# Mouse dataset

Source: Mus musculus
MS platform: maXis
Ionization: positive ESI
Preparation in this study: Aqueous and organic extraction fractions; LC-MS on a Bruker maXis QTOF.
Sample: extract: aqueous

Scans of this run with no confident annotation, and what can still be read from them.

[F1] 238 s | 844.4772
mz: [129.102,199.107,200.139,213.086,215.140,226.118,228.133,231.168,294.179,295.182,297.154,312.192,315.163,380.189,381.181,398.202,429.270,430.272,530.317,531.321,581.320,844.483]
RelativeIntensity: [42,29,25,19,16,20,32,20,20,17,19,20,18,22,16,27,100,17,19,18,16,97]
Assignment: Unassigned.

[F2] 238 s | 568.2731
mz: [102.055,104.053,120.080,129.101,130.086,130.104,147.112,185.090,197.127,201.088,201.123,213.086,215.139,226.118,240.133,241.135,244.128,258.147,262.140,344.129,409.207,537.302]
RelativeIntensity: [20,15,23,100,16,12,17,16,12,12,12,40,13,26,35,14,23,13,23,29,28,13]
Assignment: Small ions: 102.055 C4H8NO2+.

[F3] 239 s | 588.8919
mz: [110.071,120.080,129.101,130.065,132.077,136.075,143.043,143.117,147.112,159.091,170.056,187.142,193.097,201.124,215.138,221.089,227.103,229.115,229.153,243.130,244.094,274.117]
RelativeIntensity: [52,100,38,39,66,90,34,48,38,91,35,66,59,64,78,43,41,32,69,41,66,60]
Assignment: Small ions: 159.091 C10H11N2+, 147.112 C6H15N2O2+, 136.075 C8H10NO+, 130.065 C9H8N+.

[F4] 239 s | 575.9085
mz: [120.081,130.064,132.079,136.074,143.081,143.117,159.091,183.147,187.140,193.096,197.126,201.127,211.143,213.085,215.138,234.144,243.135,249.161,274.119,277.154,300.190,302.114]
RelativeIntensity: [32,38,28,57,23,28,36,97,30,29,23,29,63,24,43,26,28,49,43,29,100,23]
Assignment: Small ions: 159.091 C10H11N2+, 130.064 C9H8N+.

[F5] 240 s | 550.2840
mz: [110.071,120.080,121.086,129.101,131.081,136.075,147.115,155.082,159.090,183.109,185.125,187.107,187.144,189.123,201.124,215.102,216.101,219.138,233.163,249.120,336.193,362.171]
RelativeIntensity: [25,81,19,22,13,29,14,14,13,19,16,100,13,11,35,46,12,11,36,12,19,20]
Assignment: Small ions: 159.090 C10H11N2+, 131.081 C5H11N2O2+.

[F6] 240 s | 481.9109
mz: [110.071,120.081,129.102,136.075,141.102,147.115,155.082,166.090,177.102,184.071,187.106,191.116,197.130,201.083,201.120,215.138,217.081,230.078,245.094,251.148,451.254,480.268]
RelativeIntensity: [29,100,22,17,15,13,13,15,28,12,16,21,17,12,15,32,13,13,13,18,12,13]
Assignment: Small ions: 141.102 C7H13N2O+.

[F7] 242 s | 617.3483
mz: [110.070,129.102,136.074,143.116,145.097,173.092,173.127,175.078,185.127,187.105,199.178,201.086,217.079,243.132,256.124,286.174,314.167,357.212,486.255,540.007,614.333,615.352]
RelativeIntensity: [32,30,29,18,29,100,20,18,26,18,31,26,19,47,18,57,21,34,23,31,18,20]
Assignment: Small ions: 110.070 C5H8N3+.

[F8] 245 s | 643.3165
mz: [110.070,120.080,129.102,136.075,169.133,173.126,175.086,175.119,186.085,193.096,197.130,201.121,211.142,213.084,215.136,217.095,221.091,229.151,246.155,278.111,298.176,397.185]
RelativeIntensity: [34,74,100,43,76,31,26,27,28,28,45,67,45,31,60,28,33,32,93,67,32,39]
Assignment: No annotation.

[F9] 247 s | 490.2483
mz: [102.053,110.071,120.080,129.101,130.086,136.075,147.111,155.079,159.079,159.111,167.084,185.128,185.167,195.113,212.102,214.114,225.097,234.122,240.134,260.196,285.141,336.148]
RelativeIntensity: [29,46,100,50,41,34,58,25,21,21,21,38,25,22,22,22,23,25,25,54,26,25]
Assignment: Small ions: 147.111 C6H15N2O2+, 130.086 C6H12NO2+.

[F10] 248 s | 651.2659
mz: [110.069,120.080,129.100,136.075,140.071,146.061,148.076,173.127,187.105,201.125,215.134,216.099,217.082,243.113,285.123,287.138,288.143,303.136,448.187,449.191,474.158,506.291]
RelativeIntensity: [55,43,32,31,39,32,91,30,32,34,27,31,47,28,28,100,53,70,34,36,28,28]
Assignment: Mass differences fit C8H13NO5 to 448.187. Small ions: 140.071 C7H10NO2+.

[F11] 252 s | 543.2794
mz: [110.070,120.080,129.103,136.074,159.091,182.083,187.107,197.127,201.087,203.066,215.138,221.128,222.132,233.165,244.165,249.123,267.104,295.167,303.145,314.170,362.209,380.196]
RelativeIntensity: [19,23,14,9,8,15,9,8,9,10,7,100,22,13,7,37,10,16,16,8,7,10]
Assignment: Small ions: 159.091 C10H11N2+.

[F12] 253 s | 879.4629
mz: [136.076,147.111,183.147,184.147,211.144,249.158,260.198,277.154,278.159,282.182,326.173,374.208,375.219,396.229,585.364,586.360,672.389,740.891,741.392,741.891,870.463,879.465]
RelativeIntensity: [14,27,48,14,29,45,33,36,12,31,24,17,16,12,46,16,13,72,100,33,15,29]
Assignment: Small ions: 147.111 C6H15N2O2+, 136.076 C8H10NO+.

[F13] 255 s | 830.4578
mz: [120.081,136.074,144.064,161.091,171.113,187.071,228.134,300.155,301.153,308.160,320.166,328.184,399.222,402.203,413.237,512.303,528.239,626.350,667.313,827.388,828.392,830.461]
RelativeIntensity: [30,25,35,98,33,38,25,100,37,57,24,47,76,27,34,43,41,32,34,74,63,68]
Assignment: Small ions: 161.091 C6H13N2O3+.

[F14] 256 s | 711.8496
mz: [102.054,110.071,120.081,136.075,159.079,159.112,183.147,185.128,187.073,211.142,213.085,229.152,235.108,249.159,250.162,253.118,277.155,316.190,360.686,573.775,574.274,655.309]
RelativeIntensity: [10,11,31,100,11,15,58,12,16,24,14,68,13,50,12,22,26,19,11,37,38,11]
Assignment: Small ions: 102.054 C4H8NO2+.

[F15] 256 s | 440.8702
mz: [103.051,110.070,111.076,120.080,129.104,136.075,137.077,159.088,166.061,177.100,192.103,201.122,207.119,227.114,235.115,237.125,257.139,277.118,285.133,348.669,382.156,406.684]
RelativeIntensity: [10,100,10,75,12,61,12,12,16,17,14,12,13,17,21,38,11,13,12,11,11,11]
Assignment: Small ions: 110.070 C5H8N3+.

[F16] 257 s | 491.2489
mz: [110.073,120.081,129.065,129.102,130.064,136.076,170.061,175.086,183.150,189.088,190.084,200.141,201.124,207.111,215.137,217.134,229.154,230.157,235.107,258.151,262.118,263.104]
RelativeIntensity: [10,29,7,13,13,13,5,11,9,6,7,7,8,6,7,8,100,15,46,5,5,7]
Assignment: Assigned ions: 235.107 C12H15N2O3+, 229.154 C11H21N2O3+. Ion formula probably C24H35N4O7+. Estimated probability 0.52.

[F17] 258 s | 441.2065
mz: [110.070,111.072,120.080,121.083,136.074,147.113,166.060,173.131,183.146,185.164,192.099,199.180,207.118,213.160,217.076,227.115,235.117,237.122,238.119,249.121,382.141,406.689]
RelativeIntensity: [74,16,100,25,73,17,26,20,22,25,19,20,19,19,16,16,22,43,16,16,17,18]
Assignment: No confident match or formula.

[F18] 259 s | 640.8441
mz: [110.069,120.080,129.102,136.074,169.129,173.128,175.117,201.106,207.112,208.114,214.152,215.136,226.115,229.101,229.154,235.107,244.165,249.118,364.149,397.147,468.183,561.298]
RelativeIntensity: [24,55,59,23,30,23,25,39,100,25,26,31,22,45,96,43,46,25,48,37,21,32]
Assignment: No annotation.

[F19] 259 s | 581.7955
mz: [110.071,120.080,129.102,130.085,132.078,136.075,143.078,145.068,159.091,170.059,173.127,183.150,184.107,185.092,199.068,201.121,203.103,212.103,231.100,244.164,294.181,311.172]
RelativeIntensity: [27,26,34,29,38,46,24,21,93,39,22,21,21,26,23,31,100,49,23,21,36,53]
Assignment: Small ions: 159.091 C10H11N2+.

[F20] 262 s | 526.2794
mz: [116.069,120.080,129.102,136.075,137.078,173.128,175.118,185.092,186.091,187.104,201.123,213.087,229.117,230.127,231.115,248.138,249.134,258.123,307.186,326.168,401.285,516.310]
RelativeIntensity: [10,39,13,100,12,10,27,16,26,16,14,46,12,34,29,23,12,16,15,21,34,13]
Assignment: Unknown.

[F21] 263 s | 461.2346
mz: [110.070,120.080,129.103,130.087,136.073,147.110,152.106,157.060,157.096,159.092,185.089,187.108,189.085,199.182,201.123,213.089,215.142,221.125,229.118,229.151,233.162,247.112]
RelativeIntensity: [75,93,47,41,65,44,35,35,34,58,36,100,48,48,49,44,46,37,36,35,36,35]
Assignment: Small ions: 157.060 C6H9N2O3+, 130.087 C6H12NO2+.

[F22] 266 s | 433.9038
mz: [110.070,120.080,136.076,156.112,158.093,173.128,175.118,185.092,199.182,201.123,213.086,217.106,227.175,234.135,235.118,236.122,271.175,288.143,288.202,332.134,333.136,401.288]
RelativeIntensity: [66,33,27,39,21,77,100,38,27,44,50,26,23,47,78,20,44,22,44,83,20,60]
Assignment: Small ions: 136.076 C8H10NO+, 110.070 C5H8N3+.
